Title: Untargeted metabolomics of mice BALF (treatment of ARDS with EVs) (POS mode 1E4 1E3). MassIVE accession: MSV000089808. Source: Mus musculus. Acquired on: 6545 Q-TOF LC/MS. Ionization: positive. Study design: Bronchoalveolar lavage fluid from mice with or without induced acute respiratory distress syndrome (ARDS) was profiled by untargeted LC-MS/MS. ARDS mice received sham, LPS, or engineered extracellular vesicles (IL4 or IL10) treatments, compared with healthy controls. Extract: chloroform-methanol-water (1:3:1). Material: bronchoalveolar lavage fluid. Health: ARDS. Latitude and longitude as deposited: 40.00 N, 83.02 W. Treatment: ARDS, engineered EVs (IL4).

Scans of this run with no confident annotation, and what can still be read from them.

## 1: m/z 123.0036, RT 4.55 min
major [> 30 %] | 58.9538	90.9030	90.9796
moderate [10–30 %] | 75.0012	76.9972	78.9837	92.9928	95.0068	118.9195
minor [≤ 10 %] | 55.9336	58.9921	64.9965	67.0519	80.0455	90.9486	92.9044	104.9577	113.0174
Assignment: Reads as inorganic or metal-containing ion. This scan alone may not settle the call.

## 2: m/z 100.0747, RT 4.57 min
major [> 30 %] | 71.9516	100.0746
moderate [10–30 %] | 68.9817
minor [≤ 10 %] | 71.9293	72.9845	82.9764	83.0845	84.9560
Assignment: Ion formula probably C5H10NO+. This scan alone may not settle the call.

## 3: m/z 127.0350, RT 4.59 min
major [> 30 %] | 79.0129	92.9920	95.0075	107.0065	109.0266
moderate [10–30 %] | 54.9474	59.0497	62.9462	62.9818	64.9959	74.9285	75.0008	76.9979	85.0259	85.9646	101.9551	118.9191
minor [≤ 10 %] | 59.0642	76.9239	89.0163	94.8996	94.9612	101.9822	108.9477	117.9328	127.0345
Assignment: Likely magnesium adduct ion: MgC3H7N2O2+.
